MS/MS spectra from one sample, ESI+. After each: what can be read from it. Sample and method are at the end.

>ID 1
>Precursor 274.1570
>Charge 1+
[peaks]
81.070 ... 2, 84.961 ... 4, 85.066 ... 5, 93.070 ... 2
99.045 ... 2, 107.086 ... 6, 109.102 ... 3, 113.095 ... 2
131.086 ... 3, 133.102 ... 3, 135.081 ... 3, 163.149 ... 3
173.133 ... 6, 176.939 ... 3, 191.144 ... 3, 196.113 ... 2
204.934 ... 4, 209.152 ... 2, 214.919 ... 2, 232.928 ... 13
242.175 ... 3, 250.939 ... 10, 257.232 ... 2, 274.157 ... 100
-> By mass alone: 173.133 C13H17+, 135.081 C9H11O+, 133.102 C10H13+, 131.086 C10H11+, 109.102 C8H13+, 107.086 C8H11+, 99.045 C5H7O2+, 93.070 C7H9+, 85.066 C5H9O+, 81.070 C6H9+. No formula scored well. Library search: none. tR 251 s.

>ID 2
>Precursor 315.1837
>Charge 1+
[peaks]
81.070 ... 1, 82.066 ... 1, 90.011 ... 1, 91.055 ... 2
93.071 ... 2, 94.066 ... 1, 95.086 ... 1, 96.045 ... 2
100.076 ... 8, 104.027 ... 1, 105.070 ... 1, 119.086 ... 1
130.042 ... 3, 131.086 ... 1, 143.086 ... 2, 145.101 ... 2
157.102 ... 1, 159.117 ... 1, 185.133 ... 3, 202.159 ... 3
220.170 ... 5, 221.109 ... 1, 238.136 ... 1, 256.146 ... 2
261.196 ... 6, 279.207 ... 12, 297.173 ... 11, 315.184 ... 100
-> Precursor loses H2O to 297.173, HCl to 279.207. By mass alone: 159.117 C12H15+, 157.102 C12H13+, 145.101 C11H13+, 143.086 C11H11+, 131.086 C10H11+, 119.086 C9H11+, 105.070 C8H9+, 100.076 C5H10NO+, 96.045 C5H6NO+, 95.086 C7H11+, 94.066 C6H8N+, 93.071 C7H9+, 91.055 C7H7+, 82.066 C5H8N+, 81.070 C6H9+. Tentative formulas, best first: C16H28ClN2O2+ (score 0.16, explains 100%). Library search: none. tR 257 s.

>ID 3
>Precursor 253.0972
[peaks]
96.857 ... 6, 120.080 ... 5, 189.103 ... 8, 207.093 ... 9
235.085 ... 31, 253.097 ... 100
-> Ion C15H13N2O2+, likely [M+H]+ of C15H12N2O2; structure open. tR 272 s.

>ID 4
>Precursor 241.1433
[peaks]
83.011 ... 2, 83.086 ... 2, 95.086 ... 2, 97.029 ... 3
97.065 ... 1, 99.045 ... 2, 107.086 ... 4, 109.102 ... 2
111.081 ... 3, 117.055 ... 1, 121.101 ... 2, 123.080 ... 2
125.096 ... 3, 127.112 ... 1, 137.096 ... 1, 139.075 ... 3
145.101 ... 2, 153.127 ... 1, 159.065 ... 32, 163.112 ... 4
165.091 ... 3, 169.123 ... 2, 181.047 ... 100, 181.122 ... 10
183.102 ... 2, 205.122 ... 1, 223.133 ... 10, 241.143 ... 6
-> Tentative composition C13H21O4+. tR 299 s.

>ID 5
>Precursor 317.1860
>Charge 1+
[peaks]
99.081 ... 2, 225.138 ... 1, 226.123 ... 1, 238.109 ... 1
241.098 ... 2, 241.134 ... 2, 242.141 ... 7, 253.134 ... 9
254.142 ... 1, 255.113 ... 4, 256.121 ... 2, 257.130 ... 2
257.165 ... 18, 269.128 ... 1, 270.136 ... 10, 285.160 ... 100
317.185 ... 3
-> [M+H]+ of C18H24N2O3; a weak lead is Amquinate, CCCc1cc2c(O)c(C(=O)OC)cnc2cc1N(CC)CC or something close to it. tR 312 s.
Assigned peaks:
  253.134 = C16H17N2O+ (C2H8O2 lost)
  257.165 = C16H21N2O+ (C2H4O2 lost)
  270.136 = C16H18N2O2+•
  285.160 = C17H21N2O2+ (CH4O lost)
  317.185 = C18H25N2O3+ (precursor)
Ranked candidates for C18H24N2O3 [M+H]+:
  Amquinate, CCCc1cc2c(O)c(C(=O)OC)cnc2cc1N(CC)CC 19%
  CCC1=C(C)C(=O)NC1=Cc1[nH]c(C)c(C)c1CCC(=O)OC 8%
  something else 73%

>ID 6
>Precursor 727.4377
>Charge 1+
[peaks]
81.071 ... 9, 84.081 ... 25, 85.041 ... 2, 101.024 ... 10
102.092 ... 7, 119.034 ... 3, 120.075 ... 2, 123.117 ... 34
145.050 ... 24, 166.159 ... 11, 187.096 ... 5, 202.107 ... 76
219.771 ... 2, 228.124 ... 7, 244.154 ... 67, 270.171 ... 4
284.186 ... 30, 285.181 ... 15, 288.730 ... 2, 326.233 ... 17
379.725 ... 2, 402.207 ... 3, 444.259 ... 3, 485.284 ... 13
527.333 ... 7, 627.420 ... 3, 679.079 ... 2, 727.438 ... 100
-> By mass alone: 166.159 C11H20N+, 145.050 C6H9O4+, 123.117 C9H15+, 102.092 C5H12NO+, 101.024 C4H5O3+, 84.081 C5H10N+, 81.071 C6H9+. Commonly read as 84.081 (lysine or pipecolate immonium), though other structures fit. Tentative formulas, best first: C37H63N2O12+ (score 0.17, explains 95%). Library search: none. tR 328 s.

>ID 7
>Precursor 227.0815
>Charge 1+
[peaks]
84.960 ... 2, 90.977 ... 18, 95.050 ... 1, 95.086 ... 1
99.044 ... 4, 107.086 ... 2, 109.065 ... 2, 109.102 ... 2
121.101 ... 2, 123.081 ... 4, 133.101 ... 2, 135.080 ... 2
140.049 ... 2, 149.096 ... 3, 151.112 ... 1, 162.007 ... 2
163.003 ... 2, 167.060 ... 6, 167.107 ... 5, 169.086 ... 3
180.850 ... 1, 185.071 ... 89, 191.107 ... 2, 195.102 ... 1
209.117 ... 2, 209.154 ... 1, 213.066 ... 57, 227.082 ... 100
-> Tentatively methyl 9H-pyrido[3,4-b]indole-3-carboxylate, COC(=O)c1cc2c(cn1)[nH]c1ccccc12 (C13H10N2O2, [M+H]+). tR 330 s.
Assigned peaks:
  99.044 = C5H7O2+
  167.060 = C11H7N2+ (C2H4O2 lost)
  185.071 = C11H9N2O+ (C2H2O lost)
  213.066 = C12H9N2O2+ (CH2 lost)
  227.082 = C13H11N2O2+ (precursor)
Ranked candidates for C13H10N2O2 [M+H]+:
  methyl 9H-pyrido[3,4-b]indole-3-carboxylate, COC(=O)c1cc2c(cn1)[nH]c1ccccc12 60%
  COC(=O)c1nccc2c1[nH]c1ccccc12 12%
  something else 28%

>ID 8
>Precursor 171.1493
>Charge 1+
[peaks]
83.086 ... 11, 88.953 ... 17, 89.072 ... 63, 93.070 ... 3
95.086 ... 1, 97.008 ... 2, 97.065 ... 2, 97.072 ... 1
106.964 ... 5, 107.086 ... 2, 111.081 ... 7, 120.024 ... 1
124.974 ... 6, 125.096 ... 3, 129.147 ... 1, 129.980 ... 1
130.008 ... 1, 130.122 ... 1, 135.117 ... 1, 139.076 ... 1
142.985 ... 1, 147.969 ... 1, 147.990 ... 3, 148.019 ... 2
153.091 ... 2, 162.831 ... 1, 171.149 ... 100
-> Ion C9H19N2O+, likely [M+H]+ of C9H18N2O; structure open. tR 334 s.
Assigned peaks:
  83.086 = C6H11+ (C3H8N2O lost)
  89.072 = C3H9N2O+ (C6H10 lost)
  93.070 = C7H9+ (C2H10N2O lost)
  111.081 = C7H11O+ (C2H8N2 lost)
  125.096 = C8H13O+ (CH6N2 lost)
  171.149 = C9H19N2O+ (precursor)

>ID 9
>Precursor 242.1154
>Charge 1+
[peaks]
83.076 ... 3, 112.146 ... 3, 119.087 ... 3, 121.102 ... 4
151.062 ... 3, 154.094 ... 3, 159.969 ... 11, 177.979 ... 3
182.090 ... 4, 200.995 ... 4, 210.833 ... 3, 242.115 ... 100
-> Composition C13H17NNaO2+; not identified further. This ion alone may not settle the call. tR 379 s.

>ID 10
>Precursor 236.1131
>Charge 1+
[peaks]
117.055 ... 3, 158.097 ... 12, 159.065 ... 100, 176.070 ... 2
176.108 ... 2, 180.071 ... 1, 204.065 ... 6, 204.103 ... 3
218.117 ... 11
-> Likely triacetin, CC(=O)OCC(COC(C)=O)OC(C)=O (C9H14O6, [M+NH4]+). tR 382 s.
Assigned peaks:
  159.065 = C7H11O4+ (C2H7NO2 lost)
Ranked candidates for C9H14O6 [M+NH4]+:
  triacetin, CC(=O)OCC(COC(C)=O)OC(C)=O 79%
  1,1-diacetyloxypropan-2-yl acetate, CC(=O)OC(C)C(OC(C)=O)OC(C)=O 4%
  something else 17%

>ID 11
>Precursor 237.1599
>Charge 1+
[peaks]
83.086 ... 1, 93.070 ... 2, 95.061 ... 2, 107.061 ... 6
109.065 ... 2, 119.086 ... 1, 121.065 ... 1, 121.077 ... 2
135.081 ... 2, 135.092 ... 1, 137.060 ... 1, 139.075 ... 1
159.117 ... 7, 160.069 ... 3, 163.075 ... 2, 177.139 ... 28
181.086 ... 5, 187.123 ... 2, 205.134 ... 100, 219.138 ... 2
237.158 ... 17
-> Ion C13H21N2O2+, likely [M+H]+ of C13H20N2O2; structure open. tR 397 s.
Assigned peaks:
  107.061 = C6H7N2+
  159.117 = C12H15+ (CH6N2O2 lost)
  177.139 = C11H17N2+ (C2H4O2 lost)
  205.134 = C12H17N2O+ (CH4O lost)
  237.158 = C13H21N2O2+ (precursor)

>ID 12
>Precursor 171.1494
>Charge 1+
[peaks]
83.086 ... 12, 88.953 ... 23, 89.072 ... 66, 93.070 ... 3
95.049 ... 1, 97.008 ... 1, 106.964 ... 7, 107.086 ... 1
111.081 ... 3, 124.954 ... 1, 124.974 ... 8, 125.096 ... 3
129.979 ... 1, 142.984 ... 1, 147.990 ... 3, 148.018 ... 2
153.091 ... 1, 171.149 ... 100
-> Ion C9H19N2O+, likely [M+H]+ of C9H18N2O; structure open. tR 402 s.
Assigned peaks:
  83.086 = C6H11+ (C3H8N2O lost)
  89.072 = C3H9N2O+ (C6H10 lost)
  111.081 = C7H11O+ (C2H8N2 lost)
  125.096 = C8H13O+ (CH6N2 lost)
  171.149 = C9H19N2O+ (precursor)

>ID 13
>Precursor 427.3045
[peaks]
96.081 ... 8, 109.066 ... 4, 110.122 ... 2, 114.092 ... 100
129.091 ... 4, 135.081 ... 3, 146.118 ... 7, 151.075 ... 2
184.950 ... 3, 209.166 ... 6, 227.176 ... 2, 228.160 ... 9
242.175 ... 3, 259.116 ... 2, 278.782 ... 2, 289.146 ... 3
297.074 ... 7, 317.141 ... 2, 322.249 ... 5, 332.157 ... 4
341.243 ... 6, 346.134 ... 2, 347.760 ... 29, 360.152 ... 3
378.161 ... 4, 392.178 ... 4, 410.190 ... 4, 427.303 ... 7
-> By mass alone: 146.118 C7H16NO2+, 114.092 C6H12NO+, 96.081 C6H10N+. No formula scored well. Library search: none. tR 408 s.

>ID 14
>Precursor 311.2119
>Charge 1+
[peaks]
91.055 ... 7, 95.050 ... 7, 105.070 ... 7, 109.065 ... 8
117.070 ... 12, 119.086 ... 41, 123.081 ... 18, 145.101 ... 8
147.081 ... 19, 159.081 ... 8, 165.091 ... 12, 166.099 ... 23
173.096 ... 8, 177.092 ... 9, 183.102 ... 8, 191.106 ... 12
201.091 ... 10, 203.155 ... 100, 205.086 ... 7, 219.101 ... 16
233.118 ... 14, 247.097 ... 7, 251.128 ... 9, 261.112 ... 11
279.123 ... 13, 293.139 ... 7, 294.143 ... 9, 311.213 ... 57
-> Tentative composition C20H27N2O+. tR 409 s.
Assigned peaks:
  91.055 = C7H7+
  95.050 = C6H7O+
  105.070 = C8H9+
  109.065 = C7H9O+
  117.070 = C9H9+
  119.086 = C9H11+
  123.081 = C8H11O+
  145.101 = C11H13+
  147.081 = C10H11O+
  159.081 = C11H11O+
  173.096 = C12H13O+
  203.155 = C13H19N2+
  311.213 = C20H27N2O+ (precursor)

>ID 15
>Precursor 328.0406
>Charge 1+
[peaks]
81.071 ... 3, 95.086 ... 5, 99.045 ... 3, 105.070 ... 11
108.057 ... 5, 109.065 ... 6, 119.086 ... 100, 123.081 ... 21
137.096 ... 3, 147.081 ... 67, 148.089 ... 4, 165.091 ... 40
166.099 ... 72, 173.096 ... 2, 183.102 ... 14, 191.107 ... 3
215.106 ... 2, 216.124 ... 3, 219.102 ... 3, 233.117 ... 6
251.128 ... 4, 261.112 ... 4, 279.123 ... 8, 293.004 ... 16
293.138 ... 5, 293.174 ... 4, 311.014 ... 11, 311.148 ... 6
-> Precursor loses NH3 to 311.014, H2O + NH3 to 293.004. By mass alone: 123.081 C8H11O+, 119.086 C9H11+, 109.065 C7H9O+, 105.070 C8H9+. Tentative formulas, best first: C14H15ClNO4S+ (score 0.42, explains 79%). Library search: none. tR 410 s.

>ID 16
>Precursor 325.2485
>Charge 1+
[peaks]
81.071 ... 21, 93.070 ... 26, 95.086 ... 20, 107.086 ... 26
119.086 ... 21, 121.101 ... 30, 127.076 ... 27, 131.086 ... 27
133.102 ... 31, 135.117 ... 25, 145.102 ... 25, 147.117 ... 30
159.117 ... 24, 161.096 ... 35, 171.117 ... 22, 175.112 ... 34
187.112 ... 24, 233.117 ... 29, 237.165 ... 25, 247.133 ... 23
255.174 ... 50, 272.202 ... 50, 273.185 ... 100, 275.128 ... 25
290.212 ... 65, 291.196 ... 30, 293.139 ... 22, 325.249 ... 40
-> Tentative composition C18H33N2O3+. The call may need more than this one scan. tR 416 s.
Assigned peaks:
  81.071 = C6H9+
  93.070 = C7H9+
  95.086 = C7H11+
  107.086 = C8H11+
  119.086 = C9H11+
  121.101 = C9H13+
  127.076 = C7H11O2+
  131.086 = C10H11+
  133.102 = C10H13+
  135.117 = C10H15+
  145.102 = C11H13+
  147.117 = C11H15+
  159.117 = C12H15+
  161.096 = C11H13O+
  171.117 = C13H15+
  175.112 = C12H15O+
  272.202 = C18H26NO+ (2 H2O + NH3 lost)
  290.212 = C18H28NO2+ (H2O + NH3 lost)
  325.249 = C18H33N2O3+ (precursor)

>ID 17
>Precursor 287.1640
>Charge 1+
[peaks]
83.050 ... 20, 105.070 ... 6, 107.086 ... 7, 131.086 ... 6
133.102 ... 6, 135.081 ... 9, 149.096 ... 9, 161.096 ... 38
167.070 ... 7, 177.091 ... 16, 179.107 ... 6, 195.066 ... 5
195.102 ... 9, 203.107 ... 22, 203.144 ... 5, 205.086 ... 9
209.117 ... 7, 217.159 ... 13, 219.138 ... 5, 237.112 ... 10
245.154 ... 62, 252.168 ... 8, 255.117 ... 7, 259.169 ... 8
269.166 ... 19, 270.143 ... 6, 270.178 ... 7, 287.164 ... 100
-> Tentative composition C18H23O3+. tR 417 s.
Assigned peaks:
  83.050 = C5H7O+
  105.070 = C8H9+
  107.086 = C8H11+
  131.086 = C10H11+
  133.102 = C10H13+
  135.081 = C9H11O+
  149.096 = C10H13O+
  161.096 = C11H13O+
  167.070 = C9H11O3+
  177.091 = C11H13O2+
  179.107 = C11H15O2+
  195.102 = C11H15O3+ (C7H8 lost)
  203.107 = C13H15O2+ (C5H8O lost)
  203.144 = C14H19O+ (C4H4O2 lost)
  205.086 = C12H13O3+ (C6H10 lost)
  209.117 = C12H17O3+ (C6H6 lost)
  217.159 = C15H21O+ (C3H2O2 lost)
  219.138 = C14H19O2+ (C4H4O lost)
  245.154 = C16H21O2+ (C2H2O lost)
  259.169 = C17H23O2+ (CO lost)
  287.164 = C18H23O3+ (precursor)

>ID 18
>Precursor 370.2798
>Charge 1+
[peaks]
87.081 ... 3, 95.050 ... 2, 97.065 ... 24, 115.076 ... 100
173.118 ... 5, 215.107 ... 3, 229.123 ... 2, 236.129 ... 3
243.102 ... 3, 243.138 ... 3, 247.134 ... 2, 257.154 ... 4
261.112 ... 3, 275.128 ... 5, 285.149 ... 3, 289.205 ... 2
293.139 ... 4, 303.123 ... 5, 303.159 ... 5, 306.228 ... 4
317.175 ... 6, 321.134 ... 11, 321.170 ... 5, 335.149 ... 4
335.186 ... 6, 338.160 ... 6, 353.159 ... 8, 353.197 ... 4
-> By mass alone: 115.076 C6H11O2+, 97.065 C6H9O+. No formula scored well. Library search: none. tR 420 s.

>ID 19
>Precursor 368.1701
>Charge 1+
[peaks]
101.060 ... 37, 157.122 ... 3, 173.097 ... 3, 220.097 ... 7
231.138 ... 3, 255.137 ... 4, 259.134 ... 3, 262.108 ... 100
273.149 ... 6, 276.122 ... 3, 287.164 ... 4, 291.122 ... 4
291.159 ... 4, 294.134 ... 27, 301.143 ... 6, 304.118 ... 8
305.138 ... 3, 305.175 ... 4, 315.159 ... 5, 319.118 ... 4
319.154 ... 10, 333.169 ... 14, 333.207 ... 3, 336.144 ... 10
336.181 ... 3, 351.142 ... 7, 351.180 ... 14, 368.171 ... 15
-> Tentative composition C18H26NO7+. tR 420 s.
Assigned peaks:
  101.060 = C5H9O2+
  220.097 = C12H14NO3+
  262.108 = C14H16NO4+
  273.149 = C17H21O3+ (CH5NO4 lost)
  291.122 = C16H19O5+ (C2H7NO2 lost)
  291.159 = C17H23O4+ (CH3NO3 lost)
  294.134 = C15H20NO5+ (C3H6O2 lost)
  304.118 = C16H18NO5+ (C2H8O2 lost)
  336.144 = C17H22NO6+ (CH4O lost)
  368.171 = C18H26NO7+ (precursor)

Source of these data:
Source given for the study: environmental samples
Mass spectrometer: Q Exactive
Material: seawater dissolved organic matter
Setting: surface seawater, pier
Method: acidic mobile phase
Dataset: 2D-DOM I
Tags: DOM, Metabolomics, Non-targted Metabolomics
